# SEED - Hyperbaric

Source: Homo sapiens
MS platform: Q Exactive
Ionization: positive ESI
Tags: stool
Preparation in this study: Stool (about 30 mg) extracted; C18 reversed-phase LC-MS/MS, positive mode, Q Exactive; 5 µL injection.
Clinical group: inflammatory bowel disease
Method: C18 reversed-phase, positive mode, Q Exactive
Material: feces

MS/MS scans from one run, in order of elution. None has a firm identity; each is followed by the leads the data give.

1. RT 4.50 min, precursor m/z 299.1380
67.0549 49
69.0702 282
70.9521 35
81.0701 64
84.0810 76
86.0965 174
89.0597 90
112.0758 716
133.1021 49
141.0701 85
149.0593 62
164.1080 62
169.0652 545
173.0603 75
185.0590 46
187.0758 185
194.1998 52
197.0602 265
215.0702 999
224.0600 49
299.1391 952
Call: Low-mass fragments fit 141.0701 C11H9+, 112.0758 C6H10NO+, 89.0597 C4H9O2+, 86.0965 C5H12N+, 69.0702 C5H9+. Possible markers: 86.0965 (leucine or isoleucine immonium). Ranked ion formulas (unconfirmed): C17H19N2O3+ (86% of fragment height).

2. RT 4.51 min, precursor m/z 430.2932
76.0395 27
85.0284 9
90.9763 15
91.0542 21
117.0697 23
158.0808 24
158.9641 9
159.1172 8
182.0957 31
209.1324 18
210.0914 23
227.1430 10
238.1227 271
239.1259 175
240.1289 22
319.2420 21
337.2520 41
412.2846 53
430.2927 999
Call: Low-mass fragments fit 117.0697 C9H9+, 91.0542 C7H7+, 76.0395 C2H6NO2+.

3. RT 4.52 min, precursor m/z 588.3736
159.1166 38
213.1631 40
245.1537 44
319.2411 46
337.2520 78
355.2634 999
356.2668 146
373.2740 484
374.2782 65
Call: Ion C30H54NO10+, likely [M+NH4]+ of C30H50O10; structure open. Much of the strong signal is not assigned to this ion.

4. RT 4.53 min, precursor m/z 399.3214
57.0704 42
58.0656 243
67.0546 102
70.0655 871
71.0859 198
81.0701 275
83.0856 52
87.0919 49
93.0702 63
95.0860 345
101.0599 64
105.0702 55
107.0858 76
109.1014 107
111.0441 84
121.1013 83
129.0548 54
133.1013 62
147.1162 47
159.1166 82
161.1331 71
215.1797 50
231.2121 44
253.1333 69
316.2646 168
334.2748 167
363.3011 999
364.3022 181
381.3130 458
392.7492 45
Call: Mass differences fit 2 H2O to 363.3011. Ion C22H43N2O4+, likely [M+H]+ of C22H42N2O4; structure open. (p = 0.79)

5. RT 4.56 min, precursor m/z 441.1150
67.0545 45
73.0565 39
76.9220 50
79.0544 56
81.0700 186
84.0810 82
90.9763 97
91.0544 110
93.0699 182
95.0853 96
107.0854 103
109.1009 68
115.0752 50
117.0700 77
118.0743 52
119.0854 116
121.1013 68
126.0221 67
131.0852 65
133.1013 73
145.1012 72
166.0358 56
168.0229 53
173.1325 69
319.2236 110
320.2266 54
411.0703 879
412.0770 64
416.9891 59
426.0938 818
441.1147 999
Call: Best ion formula, uncertain: C21H22NaO9+. Class: Flavonoids. (p = 0.87).
Structure candidates for C21H22O9 [M+Na]+, most likely first: Natsudaidain, COc1ccc(-c2oc3c(OC)c(OC)c(OC)c(OC)c3c(=O)c2O)cc1OC 9%; 8-Hydroxy-3,5,7,3',4',5'-hexamethoxyflavone, COc1cc(-c2oc3c(O)c(OC)cc(OC)c3c(=O)c2OC)cc(OC)c1OC 4%; COc1ccc(-c2oc3c(OC)c(OC)c(OC)c(O)c3c(=O)c2OC)cc1OC 3%; not listed 84%

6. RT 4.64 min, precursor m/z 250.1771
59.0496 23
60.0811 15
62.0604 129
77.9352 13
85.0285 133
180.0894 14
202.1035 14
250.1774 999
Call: Tentatively 13-aminotridec-8-enoic acid, NCCCCC=CCCCCCCC(=O)O or a related isomer (C13H25NO2, [M+Na]+). Class: Fatty Acyls. This ion alone may not settle the call. (p = 0.62)

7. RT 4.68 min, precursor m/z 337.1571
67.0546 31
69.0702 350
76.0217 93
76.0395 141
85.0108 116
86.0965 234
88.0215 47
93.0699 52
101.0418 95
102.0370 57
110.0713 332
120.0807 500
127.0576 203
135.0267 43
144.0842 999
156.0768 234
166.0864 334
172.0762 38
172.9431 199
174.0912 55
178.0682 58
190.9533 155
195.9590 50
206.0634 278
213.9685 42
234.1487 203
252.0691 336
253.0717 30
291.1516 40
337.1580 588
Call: Ion C17H25N2O3S+, likely [M+H]+ of C17H24N2O3S; structure open. Class: Carboxylic acids and derivatives. (p = 0.89).
Structure candidates for C17H24N2O3S [M+H]+, most likely first: CC(C)CC1NC(C(=O)NC(Cc2ccccc2)C(=O)O)CS1 (in silico) 15%; not listed 85%

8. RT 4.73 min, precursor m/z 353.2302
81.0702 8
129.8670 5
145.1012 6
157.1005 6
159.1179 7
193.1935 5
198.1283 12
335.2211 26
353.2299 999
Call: Mass differences fit H2O to 335.2211. Low-mass fragments fit 145.1012 C11H13+, 81.0702 C6H9+.

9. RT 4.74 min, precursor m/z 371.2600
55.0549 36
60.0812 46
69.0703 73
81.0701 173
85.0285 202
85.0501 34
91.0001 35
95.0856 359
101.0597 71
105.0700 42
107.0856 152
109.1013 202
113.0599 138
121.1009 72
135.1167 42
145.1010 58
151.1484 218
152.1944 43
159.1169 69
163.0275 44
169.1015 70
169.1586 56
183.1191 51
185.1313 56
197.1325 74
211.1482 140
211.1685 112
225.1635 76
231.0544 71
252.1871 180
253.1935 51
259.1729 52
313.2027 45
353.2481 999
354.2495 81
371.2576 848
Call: Low-mass fragments fit 151.1484 C11H19+, 109.1013 C8H13+, 95.0856 C7H11+, 85.0285 C4H5O2+, 81.0701 C6H9+. Possible markers: 85.0285 (the acylcarnitine marker).

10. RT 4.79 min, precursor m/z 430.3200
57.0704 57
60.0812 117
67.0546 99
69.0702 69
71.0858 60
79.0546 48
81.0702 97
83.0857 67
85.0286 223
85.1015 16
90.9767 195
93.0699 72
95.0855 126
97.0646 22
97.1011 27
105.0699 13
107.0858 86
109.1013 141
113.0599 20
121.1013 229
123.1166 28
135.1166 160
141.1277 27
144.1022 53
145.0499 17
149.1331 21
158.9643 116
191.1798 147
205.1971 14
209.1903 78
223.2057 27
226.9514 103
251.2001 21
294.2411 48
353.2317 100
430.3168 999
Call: Low-mass fragments fit 135.1166 C10H15+, 121.1013 C9H13+, 109.1013 C8H13+, 95.0855 C7H11+, 85.0286 C4H5O2+. Possible markers: 85.0286 (the acylcarnitine marker).

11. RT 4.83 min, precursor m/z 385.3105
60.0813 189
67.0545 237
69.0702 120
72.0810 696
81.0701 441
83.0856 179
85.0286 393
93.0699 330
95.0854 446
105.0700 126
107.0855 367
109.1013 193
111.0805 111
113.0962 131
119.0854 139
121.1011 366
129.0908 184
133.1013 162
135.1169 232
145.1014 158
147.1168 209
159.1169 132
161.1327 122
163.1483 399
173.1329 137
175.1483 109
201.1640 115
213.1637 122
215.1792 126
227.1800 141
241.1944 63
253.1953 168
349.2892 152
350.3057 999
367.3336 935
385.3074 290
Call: Mass differences fit 2 H2O to 349.2892. The ion is C26H41O2+. Class: Steroids and steroid derivatives. (p = 0.90)

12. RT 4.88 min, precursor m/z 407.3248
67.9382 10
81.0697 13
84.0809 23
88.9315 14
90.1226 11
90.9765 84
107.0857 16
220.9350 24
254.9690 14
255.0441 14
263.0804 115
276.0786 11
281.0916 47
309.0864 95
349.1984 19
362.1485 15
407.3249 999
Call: The ion is C22H44N2NaO3+. This ion alone may not settle the call.

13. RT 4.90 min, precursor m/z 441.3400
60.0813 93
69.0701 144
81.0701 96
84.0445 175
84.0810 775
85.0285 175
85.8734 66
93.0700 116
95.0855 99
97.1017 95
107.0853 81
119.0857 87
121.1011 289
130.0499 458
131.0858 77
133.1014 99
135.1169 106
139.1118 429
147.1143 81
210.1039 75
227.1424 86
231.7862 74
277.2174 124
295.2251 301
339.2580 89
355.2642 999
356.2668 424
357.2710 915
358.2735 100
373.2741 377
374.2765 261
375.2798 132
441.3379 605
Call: Low-mass fragments fit 139.1118 C9H15O+, 130.0499 C5H8NO3+, 121.1011 C9H13+, 85.0285 C4H5O2+, 84.0810 C5H10N+. Possible markers: 85.0285 (the acylcarnitine marker), 84.0810 (lysine or pipecolate immonium).

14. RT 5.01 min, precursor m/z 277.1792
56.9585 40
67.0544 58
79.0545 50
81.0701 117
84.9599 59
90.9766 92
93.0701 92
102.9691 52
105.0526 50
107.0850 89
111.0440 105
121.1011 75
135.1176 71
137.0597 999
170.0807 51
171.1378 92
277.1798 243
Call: The ion is C17H25O3+. This scan alone may not settle the call. (p = 0.91)

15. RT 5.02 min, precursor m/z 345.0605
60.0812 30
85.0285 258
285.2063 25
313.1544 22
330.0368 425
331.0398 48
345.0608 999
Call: Ion C17H13O8+, likely [M+H]+ of C17H12O8; structure open. Class: Flavonoids. (p = 0.88)
